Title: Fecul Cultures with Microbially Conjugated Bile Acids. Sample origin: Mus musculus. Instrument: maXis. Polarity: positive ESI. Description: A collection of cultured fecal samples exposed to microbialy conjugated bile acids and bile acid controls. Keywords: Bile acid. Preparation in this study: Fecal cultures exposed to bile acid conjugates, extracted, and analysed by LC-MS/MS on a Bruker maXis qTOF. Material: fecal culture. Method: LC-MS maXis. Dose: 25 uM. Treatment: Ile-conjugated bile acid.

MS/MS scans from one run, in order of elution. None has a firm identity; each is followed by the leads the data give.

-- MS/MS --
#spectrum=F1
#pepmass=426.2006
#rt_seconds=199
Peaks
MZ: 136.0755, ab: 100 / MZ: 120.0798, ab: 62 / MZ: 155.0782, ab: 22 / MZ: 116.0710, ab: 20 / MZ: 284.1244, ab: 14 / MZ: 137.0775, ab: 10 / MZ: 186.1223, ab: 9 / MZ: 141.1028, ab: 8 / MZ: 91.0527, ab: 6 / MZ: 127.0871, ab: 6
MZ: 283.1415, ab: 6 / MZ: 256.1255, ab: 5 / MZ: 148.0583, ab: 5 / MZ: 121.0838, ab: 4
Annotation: [M+H]+ of C23H27N3O5; a weak lead is Phe-Tyr-Pro, NC(Cc1ccccc1)C(=O)NC(Cc1ccc(O)cc1)C(=O)N1CCCC1C(=O)O or something close to it.
Ranked candidates for C23H27N3O5 [M+H]+: Phe-Tyr-Pro, NC(Cc1ccccc1)C(=O)NC(Cc1ccc(O)cc1)C(=O)N1CCCC1C(=O)O 0.61 | Tyr-Phe-Pro, NC(Cc1ccc(O)cc1)C(=O)NC(Cc1ccccc1)C(=O)N1CCCC1C(=O)O 0.09 | not listed 0.30
Annotated peaks: 283.1415 C17H19N2O2+ | 256.1255 C11H18N3O4+ | 186.1223 C8H16N3O2+ | 148.0583 C5H10NO4+ | 136.0755 C8H10NO+ | 127.0871 C6H11N2O+ | 120.0798 C8H10N+ | 116.0710 C5H10NO2+ | 91.0527 C7H7+

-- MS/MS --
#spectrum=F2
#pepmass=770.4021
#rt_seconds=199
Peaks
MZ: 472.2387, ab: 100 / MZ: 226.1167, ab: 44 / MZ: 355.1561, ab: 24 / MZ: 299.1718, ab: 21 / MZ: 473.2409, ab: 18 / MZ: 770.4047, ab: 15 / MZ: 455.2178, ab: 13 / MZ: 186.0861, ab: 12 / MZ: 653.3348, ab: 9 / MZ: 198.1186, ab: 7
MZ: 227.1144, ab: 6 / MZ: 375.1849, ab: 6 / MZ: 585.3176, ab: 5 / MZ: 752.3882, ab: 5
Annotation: Tentative composition C33H56N9O12+.
Annotated peaks: 770.4047 precursor | 752.3882 C33H54N9O11+ (loss of H2O) | 226.1167 C10H16N3O3+ | 186.0861 C7H12N3O3+

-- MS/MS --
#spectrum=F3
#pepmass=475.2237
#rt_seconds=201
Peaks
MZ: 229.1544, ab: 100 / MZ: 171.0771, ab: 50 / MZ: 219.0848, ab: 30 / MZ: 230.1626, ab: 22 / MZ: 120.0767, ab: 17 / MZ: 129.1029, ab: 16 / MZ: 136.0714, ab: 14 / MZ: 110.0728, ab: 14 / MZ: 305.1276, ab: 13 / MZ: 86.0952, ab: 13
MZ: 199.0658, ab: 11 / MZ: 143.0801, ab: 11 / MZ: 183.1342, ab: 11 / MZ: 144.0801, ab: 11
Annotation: Ion C20H35N4O7S+, likely [M+H]+ of C20H34N4O7S; structure open. A better scan would help confirm this.
Ranked candidates for C20H34N4O7S [M+H]+: CCC(C)C(NC(=O)C1CCCN1C(=O)C(CCSC)NC(=O)C(N)CC(=O)O)C(=O)O (in silico) 0.08 | CSCCC(NC(=O)C(N)CC(=O)O)C(=O)N1CCCC1C(=O)NC(CC(C)C)C(=O)O (in silico) 0.03 | not listed 0.89
Annotated peaks: 305.1276 C11H21N4O4S+ | 230.1626 C14H20N3+ | 144.0801 C10H10N+ | 143.0801 C6H11N2O2+ | 136.0714 C3H10N3O3+ | 120.0767 C3H10N3O2+ | 86.0952 C5H12N+

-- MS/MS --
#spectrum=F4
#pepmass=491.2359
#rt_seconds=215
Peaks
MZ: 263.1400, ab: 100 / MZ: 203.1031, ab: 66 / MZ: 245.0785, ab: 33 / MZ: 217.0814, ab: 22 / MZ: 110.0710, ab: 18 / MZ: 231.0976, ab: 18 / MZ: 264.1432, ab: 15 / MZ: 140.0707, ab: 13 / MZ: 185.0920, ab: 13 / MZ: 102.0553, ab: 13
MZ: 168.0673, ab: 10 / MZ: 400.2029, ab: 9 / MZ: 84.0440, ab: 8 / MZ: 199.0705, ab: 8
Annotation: By mass alone: 140.0707 C7H10NO2+, 102.0553 C4H8NO2+, 84.0440 C4H6NO+.

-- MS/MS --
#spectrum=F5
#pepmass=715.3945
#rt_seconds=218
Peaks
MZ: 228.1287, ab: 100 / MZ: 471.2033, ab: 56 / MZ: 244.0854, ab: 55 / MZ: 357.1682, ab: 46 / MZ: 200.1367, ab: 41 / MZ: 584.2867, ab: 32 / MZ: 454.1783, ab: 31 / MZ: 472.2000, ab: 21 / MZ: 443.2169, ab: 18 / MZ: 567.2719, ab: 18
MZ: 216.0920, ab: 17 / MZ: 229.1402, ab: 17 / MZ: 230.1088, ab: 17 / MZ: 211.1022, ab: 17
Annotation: Ion C31H55N8O11+, likely [M+H]+ of C31H54N8O11; structure open. A better scan would help confirm this.
Annotated peaks: 584.2867 C26H42N5O10+ | 228.1287 C5H18N5O5+ | 200.1367 C9H18N3O2+

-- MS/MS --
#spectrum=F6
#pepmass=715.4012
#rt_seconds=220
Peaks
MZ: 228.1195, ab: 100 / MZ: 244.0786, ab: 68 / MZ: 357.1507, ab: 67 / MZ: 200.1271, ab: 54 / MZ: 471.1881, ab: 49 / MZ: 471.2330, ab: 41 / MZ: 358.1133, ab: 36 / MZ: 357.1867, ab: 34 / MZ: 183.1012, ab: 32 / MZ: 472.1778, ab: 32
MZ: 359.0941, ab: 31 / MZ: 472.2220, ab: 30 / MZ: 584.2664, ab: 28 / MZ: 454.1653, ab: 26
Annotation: Tentative composition C31H55N8O11+. A better scan would help confirm this.
Annotated peaks: 584.2664 C24H38N7O10+ | 471.1881 C17H27N8O8+ | 200.1271 C10H18NO3+ | 183.1012 C10H15O3+

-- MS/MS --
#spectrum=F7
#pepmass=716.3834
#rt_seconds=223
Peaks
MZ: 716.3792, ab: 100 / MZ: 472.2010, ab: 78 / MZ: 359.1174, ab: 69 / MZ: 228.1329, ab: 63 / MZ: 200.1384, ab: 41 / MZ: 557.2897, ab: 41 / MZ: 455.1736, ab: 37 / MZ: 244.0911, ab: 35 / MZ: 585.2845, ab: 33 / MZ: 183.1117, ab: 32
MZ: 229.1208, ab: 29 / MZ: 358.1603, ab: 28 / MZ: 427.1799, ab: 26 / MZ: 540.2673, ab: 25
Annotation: Ion C31H54N7O12+, likely [M+H]+ of C31H53N7O12; structure open.
Annotated peaks: 716.3792 precursor | 472.2010 C19H30N5O9+ | 229.1208 C15H17O2+ | 228.1329 C10H18N3O3+ | 200.1384 C9H18N3O2+ | 183.1117 C9H15N2O2+

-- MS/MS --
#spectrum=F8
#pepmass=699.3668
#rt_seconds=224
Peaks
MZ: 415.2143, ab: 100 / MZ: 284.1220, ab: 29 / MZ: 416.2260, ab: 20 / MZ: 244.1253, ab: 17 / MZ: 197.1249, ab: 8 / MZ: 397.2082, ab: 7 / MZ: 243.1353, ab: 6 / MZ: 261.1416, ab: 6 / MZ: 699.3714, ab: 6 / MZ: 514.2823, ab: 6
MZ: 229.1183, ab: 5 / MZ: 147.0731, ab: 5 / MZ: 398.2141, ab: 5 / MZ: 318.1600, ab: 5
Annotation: Ranked ion formulas (unconfirmed): C41H49F2N4O4+ (94% of fragment height); C38H50F3N4O5+ (94% of fragment height).

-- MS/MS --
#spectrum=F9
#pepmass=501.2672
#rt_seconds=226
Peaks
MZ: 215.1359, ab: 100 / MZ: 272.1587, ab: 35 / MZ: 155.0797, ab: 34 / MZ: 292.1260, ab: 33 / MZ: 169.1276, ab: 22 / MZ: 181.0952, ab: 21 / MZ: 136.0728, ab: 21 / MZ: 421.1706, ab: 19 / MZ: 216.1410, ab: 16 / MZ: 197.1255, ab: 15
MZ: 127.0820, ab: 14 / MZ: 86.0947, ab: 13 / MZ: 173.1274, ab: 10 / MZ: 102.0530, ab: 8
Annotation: By mass alone: 102.0530 C4H8NO2+, 86.0947 C5H12N+.

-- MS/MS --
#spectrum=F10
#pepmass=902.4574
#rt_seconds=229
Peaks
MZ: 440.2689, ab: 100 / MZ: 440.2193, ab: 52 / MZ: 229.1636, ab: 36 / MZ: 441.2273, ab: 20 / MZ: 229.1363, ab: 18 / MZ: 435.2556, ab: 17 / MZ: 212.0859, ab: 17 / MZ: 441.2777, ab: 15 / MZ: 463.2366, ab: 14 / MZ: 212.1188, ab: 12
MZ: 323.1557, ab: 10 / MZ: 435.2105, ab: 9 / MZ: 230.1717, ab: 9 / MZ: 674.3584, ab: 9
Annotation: Ion C42H64N9O13+, likely [M+H]+ of C42H63N9O13; structure open. Class: Peptidomimetics. A better scan would help confirm this.
Ranked candidates for C42H63N9O13 [M+H]+: CCC(C)C(NC(=O)C1CCCN1C(=O)C(CC(N)=O)NC(=O)C1CCCN1C(=O)C(NC(=O)C(CC(=O)O)NC(=O)C(CO)NC(=O)C(N)Cc1ccccc1)C(C)CC)C(=O)O 0.25 | not listed 0.75
Annotated peaks: 229.1636 C10H21N4O2+

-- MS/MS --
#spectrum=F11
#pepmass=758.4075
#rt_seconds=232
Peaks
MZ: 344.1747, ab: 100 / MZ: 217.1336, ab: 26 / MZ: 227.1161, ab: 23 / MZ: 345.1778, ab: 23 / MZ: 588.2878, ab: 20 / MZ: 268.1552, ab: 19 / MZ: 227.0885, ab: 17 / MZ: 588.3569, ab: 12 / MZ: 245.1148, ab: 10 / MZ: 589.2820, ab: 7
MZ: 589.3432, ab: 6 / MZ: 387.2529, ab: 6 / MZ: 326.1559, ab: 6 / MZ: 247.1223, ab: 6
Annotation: Ion C37H56N7O10+, likely [M+H]+ of C37H55N7O10; structure open. A better scan would help confirm this.
Ranked candidates for C37H55N7O10 [M+H]+: CC(NC(=O)C(N)C(C)C)C(=O)N1CCCC1C(=O)NC(Cc1ccccc1)C(=O)N1CCCC1C(=O)NC(CCC(=O)O)C(=O)NC(C(=O)O)C(C)C (in silico) 0.16 | not listed 0.84
Annotated peaks: 268.1552 C15H18N5+ | 247.1223 C17H15N2+ | 227.1161 C14H15N2O+ | 217.1336 C13H17N2O+

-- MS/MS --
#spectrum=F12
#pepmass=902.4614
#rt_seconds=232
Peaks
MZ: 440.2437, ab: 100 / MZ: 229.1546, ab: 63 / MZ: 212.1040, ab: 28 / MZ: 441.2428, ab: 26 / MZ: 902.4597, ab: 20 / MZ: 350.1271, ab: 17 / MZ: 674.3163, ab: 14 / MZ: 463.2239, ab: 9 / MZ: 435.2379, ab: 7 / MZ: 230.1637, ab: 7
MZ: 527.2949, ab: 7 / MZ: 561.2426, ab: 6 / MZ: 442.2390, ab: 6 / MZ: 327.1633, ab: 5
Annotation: Ion C42H64N9O13+, likely [M+H]+ of C42H63N9O13; structure open.
Ranked candidates for C42H63N9O13 [M+H]+: CCC(C)C(NC(=O)C1CCCN1C(=O)C(CC(N)=O)NC(=O)C1CCCN1C(=O)C(NC(=O)C(CC(=O)O)NC(=O)C(CO)NC(=O)C(N)Cc1ccccc1)C(C)CC)C(=O)O 0.26 | not listed 0.74
Annotated peaks: 902.4597 precursor | 230.1637 C14H20N3+ | 212.1040 C14H14NO+

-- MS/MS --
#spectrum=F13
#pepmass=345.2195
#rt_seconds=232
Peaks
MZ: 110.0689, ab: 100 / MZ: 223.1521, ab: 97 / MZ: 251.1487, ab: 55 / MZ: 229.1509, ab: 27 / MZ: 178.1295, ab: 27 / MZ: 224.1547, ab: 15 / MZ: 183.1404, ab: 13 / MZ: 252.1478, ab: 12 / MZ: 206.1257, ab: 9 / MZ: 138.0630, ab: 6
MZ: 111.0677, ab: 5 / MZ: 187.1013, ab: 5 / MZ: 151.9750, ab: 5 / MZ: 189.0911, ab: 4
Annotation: Probably not a sample metabolite as such: magnesium adduct ion, MgC13H34N2O5Na+.

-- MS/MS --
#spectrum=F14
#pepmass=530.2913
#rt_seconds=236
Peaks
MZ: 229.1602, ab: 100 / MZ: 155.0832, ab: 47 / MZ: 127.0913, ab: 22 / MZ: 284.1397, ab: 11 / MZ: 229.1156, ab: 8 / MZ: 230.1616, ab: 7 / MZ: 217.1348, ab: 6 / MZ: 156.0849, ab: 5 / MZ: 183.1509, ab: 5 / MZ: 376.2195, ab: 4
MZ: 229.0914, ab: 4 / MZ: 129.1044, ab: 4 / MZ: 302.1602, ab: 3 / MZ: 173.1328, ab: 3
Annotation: Ion formula C27H40N5O6+; adduct and structure open. A better scan would help confirm this.

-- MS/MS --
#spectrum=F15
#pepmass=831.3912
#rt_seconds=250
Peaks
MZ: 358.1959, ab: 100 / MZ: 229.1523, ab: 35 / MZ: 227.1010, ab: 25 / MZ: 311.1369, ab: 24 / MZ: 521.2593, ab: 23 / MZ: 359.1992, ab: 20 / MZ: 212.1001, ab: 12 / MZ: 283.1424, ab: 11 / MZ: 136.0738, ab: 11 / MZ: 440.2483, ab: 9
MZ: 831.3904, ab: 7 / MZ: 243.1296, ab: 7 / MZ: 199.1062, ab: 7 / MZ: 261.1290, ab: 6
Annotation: Tentative composition C43H55N6O11+.
Annotated peaks: 831.3904 precursor | 311.1369 C18H19N2O3+ | 283.1424 C17H19N2O2+ | 229.1523 C11H21N2O3+ | 212.1001 C9H14N3O3+ | 199.1062 C9H15N2O3+ | 136.0738 C8H10NO+

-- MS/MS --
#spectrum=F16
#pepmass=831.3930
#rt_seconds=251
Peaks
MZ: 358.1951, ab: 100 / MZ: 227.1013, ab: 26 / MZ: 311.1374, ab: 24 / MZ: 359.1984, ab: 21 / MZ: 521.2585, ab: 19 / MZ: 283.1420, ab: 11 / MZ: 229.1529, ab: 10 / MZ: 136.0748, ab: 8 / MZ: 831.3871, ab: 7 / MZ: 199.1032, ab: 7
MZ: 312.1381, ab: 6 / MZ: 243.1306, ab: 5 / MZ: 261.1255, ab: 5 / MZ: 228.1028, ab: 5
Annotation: [M+H]+ of C43H54N6O11; a weak lead is CC(C)CC(NC(=O)C(CCC(=O)O)NC(=O)C1CCCN1C(=O)C(Cc1ccc(O)cc1)NC(=O)C(Cc1ccccc1)NC(=O)C(N)Cc1ccc(O)cc1)C(=O)O or something close to it. Class: Polypeptides.
Ranked candidates for C43H54N6O11 [M+H]+: CC(C)CC(NC(=O)C(CCC(=O)O)NC(=O)C1CCCN1C(=O)C(Cc1ccc(O)cc1)NC(=O)C(Cc1ccccc1)NC(=O)C(N)Cc1ccc(O)cc1)C(=O)O 0.38 | not listed 0.62
Annotated peaks: 831.3871 precursor | 283.1420 C17H19N2O2+ | 261.1255 C19H17O+ | 243.1306 C11H19N2O4+ | 229.1529 C11H21N2O3+ | 199.1032 C4H15N4O5+ | 136.0748 C8H10NO+

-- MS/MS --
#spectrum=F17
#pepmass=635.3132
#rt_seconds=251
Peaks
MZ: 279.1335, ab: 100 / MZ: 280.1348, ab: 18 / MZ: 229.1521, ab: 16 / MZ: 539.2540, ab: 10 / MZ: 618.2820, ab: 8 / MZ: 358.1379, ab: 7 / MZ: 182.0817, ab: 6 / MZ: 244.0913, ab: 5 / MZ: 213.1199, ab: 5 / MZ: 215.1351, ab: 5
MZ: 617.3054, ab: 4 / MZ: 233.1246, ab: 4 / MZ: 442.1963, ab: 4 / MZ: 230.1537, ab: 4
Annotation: Ranked ion formulas (unconfirmed): C32H47N2O11+ (93% of fragment height).

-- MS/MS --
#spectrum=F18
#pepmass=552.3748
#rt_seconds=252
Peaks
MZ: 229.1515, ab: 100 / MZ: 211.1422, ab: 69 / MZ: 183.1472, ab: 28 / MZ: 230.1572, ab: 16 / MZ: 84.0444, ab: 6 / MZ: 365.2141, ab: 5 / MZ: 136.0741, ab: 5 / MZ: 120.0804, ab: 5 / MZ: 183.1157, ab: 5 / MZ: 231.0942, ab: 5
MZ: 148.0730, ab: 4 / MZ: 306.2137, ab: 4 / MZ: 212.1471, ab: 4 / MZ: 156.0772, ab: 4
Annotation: Ion C28H50N5O6+, likely [M+H]+ of C28H49N5O6; structure open.
Ranked candidates for C28H49N5O6 [M+H]+: CC(C)CC(N)C(=O)N1CCCC1C(=O)NC(CC(C)C)C(=O)N1CCCC1C(=O)NC(CC(C)C)C(=O)O 0.15 | CCC(C)C(N)C(=O)N1CCCC1C(=O)NC(C(=O)N1CCCC1C(=O)NC(C(=O)O)C(C)CC)C(C)CC (in silico) 0.03 | not listed 0.82
Annotated peaks: 365.2141 C18H29N4O4+ | 229.1515 C11H21N2O3+ | 211.1422 C11H19N2O2+ | 183.1472 C10H19N2O+ | 183.1157 C14H15+ | 136.0741 C8H10NO+ | 120.0804 C8H10N+ | 84.0444 C4H6NO+

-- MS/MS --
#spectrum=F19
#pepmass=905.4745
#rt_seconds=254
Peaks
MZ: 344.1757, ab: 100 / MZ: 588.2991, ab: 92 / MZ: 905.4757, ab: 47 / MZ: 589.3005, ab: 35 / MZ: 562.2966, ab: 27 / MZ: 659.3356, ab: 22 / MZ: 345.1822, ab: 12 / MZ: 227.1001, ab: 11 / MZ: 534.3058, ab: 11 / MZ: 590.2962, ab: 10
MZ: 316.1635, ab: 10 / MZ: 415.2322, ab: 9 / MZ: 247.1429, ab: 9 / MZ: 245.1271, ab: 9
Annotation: [M+H]+ of C46H64N8O11; a weak lead is CC(NC(=O)C(NC(=O)C(N)Cc1ccccc1)C(C)C)C(=O)N1CCCC1C(=O)NC(Cc1ccccc1)C(=O)N1CCCC1C(=O)NC(CCC(=O)O)C(=O)NC(C(=O)O)C(C)C or something close to it. Class: Carboxylic acids and derivatives.
Ranked candidates for C46H64N8O11 [M+H]+: CC(NC(=O)C(NC(=O)C(N)Cc1ccccc1)C(C)C)C(=O)N1CCCC1C(=O)NC(Cc1ccccc1)C(=O)N1CCCC1C(=O)NC(CCC(=O)O)C(=O)NC(C(=O)O)C(C)C 0.64 | not listed 0.36
Annotated peaks: 905.4757 precursor | 316.1635 C17H22N3O3+ | 247.1429 C14H19N2O2+

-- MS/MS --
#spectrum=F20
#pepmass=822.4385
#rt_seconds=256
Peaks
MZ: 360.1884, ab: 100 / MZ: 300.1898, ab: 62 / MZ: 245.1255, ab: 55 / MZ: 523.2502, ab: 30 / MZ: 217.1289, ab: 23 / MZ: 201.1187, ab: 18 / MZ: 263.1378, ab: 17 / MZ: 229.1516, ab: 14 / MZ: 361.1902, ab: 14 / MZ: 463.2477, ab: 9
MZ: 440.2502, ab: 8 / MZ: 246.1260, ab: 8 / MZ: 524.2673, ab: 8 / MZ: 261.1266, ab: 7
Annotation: Ion C42H60N7O10+, likely [M+H]+ of C42H59N7O10; structure open. Class: Carboxylic acids and derivatives.
Ranked candidates for C42H59N7O10 [M+H]+: CC(C)CC(NC(=O)C(N)CO)C(=O)NC(C(=O)NC(Cc1ccc(O)cc1)C(=O)N1CCCC1C(=O)NC(Cc1ccccc1)C(=O)N1CCCC1C(=O)O)C(C)C (in silico) 0.11 | CCC(C)C(NC(=O)C(N)CO)C(=O)NC(C(=O)NC(Cc1ccc(O)cc1)C(=O)N1CCCC1C(=O)NC(Cc1ccccc1)C(=O)N1CCCC1C(=O)O)C(C)C (in silico) 0.04 | not listed 0.85
Annotated peaks: 263.1378 C14H19N2O3+ | 245.1255 C14H17N2O2+ | 229.1516 C11H21N2O3+

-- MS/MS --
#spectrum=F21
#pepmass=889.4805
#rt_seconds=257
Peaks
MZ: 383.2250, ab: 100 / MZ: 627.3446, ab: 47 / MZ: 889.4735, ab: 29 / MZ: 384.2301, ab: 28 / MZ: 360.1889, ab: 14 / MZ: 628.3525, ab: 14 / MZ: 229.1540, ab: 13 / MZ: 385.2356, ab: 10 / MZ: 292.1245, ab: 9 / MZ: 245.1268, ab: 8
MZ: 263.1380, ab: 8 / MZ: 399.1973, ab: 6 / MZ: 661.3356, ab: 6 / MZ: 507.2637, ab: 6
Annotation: Ion C46H65N8O10+, likely [M+H]+ of C46H64N8O10; structure open.
Ranked candidates for C46H64N8O10 [M+H]+: CCC(C)C(NC(=O)C1CCCN1C(=O)CNC(=O)C1CCCN1C(=O)C(Cc1ccccc1)NC(=O)C1CCCN1C(=O)C(Cc1ccc(O)cc1)NC(=O)C(N)C(C)C)C(=O)O 0.17 | not listed 0.83
Annotated peaks: 889.4735 precursor | 263.1380 C14H19N2O3+ | 245.1268 C14H17N2O2+ | 229.1540 C11H21N2O3+

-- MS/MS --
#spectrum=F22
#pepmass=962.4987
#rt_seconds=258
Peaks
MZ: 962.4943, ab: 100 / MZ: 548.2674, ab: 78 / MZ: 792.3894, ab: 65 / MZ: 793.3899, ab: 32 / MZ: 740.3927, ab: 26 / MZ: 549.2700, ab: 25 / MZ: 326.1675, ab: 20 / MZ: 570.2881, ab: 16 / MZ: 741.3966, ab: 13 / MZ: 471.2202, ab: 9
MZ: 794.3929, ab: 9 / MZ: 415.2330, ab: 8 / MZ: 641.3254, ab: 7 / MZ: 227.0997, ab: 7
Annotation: Ion C48H68N9O12+, likely [M+H]+ of C48H67N9O12; structure open. Class: Carboxylic acids and derivatives.
Ranked candidates for C48H67N9O12 [M+H]+: CC(NC(=O)C(N)C(C)C)C(=O)N1CCCC1C(=O)NC(Cc1ccccc1)C(=O)N1CCCC1C(=O)NC(CCC(=O)O)C(=O)NC(C(=O)NC(Cc1ccccc1)C(=O)NCC(=O)O)C(C)C (in silico) 0.14 | not listed 0.86

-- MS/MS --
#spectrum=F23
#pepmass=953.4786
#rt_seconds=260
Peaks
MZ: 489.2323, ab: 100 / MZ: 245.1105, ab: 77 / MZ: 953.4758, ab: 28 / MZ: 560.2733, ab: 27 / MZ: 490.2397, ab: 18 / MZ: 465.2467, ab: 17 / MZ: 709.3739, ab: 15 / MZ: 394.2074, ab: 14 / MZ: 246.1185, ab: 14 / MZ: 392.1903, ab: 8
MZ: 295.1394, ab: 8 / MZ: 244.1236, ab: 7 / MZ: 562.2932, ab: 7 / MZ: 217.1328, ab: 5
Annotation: Tentative composition C50H65N8O11+.
Ranked candidates for C50H64N8O11 [M+H]+: CC(NC(=O)C(NC(=O)C(Cc1ccccc1)NC(=O)C(N)Cc1ccccc1)C(C)C)C(=O)N1CCCC1C(=O)NC(Cc1ccccc1)C(=O)N1CCCC1C(=O)NC(CCC(=O)O)C(=O)O (in silico) 0.12 | not listed 0.88
Annotated peaks: 953.4758 precursor | 246.1185 C8H16N5O4+ | 244.1236 C5H18N5O6+ | 217.1328 C13H17N2O+

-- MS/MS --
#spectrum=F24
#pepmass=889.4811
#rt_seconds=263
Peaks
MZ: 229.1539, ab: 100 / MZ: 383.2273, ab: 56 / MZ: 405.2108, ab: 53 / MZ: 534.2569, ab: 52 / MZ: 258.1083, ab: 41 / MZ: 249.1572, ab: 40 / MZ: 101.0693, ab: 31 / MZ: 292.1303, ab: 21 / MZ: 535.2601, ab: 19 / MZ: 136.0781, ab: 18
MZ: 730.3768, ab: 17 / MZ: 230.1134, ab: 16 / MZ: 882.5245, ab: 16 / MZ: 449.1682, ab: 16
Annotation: [M+H]+ of C46H64N8O10; a weak lead is CCC(C)C(NC(=O)C1CCCN1C(=O)CNC(=O)C1CCCN1C(=O)C(Cc1ccccc1)NC(=O)C1CCCN1C(=O)C(Cc1ccc(O)cc1)NC(=O)C(N)C(C)C)C(=O)O or something close to it. Class: Carboxylic acids and derivatives. A better scan would help confirm this.
Ranked candidates for C46H64N8O10 [M+H]+: CCC(C)C(NC(=O)C1CCCN1C(=O)CNC(=O)C1CCCN1C(=O)C(Cc1ccccc1)NC(=O)C1CCCN1C(=O)C(Cc1ccc(O)cc1)NC(=O)C(N)C(C)C)C(=O)O 0.34 | not listed 0.66
Annotated peaks: 229.1539 C11H21N2O3+ | 101.0693 C4H9N2O+

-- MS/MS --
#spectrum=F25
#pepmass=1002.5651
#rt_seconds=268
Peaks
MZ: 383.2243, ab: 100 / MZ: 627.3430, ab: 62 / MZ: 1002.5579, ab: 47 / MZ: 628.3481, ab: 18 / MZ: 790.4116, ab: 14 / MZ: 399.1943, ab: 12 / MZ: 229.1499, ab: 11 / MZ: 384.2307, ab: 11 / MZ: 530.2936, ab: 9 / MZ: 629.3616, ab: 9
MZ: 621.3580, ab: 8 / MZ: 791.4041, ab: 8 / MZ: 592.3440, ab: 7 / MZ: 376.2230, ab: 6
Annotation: Ion C52H76N9O11+, likely [M+H]+ of C52H75N9O11; structure open.

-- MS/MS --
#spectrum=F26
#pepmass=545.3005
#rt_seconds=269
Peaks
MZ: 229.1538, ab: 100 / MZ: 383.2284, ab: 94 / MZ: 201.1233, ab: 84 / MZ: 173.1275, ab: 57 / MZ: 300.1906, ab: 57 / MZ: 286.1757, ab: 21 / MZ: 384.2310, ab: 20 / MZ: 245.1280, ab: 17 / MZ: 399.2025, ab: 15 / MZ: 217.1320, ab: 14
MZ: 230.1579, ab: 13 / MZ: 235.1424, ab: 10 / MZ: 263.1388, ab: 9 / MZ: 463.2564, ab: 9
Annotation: Ranked ion formulas (unconfirmed): C30H45N2O5S+ (93% of fragment height).

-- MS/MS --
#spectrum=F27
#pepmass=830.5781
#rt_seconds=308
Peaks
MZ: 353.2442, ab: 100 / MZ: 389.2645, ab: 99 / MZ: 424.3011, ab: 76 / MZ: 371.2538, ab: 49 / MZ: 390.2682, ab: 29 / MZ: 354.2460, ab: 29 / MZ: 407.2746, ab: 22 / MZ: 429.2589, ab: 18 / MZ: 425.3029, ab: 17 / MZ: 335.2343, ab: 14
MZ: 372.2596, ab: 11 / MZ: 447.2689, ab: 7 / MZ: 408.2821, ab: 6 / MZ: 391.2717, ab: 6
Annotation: [2M+NH4]+ of C24H38O5; best candidate, uncertain: 3-alpha-7-beta-12-keto, CC(CCC(=O)O)C1CCC2C3C(O)CC4CC(O)CCC4(C)C3CC(=O)C12C. This ion alone may not settle the call.
Annotated peaks: 429.2589 C26H37O5+ | 424.3011 C24H42NO5+ | 407.2746 C24H39O5+ | 389.2645 C24H37O4+ | 371.2538 C24H35O3+ | 353.2442 C24H33O2+ | 335.2343 C24H31O+

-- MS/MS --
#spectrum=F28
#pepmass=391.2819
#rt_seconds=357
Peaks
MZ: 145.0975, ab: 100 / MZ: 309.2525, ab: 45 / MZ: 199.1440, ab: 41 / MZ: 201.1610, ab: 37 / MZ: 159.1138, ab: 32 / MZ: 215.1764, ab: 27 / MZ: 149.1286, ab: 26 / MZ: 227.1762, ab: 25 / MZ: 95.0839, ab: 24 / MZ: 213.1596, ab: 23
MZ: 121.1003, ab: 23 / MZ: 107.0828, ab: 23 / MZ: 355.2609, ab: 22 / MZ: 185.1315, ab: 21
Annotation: [M+H]+ of C24H38O4; best candidate, uncertain: 12-Ketolithocholic acid, CC(CCC(=O)O)C1CCC2C3CCC4CC(O)CCC4(C)C3CC(=O)C12C.
Ranked candidates for C24H38O4 [M+H]+: 12-Ketolithocholic acid, CC(CCC(=O)O)C1CCC2C3CCC4CC(O)CCC4(C)C3CC(=O)C12C 0.54 | CC(CC(O)C(=O)O)C1CCC2C3CCC4CCCCC4(C)C3CC(=O)C12C 0.05 | 7beta-Hydroxy-12-oxo-5beta-cholan-24-oic Acid, CC(CCC(=O)O)C1CCC2C3C(O)CC4CCCCC4(C)C3CC(=O)C12C 0.04 | not listed 0.37
Annotated peaks: 355.2609 C24H35O2+ (loss of 2 H2O) | 309.2525 C23H33+ (loss of CH6O4) | 227.1762 C17H23+ | 215.1764 C16H23+ | 201.1610 C15H21+ | 185.1315 C14H17+ | 159.1138 C12H15+ | 121.1003 C9H13+ | 95.0839 C7H11+

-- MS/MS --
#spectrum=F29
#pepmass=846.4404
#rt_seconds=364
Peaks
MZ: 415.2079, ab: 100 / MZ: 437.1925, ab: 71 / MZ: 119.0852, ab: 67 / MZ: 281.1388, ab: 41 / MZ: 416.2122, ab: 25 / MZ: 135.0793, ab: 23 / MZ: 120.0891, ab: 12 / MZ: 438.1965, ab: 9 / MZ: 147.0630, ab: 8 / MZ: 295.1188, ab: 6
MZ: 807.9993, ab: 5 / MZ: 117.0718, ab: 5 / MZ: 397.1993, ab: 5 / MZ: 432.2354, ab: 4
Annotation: Tentative composition C48H64NO12+. This ion alone may not settle the call.
Annotated peaks: 437.1925 C26H29O6+ | 432.2354 C24H34NO6+ | 415.2079 C24H31O6+ | 147.0630 C6H11O4+ | 135.0793 C9H11O+ | 119.0852 C9H11+
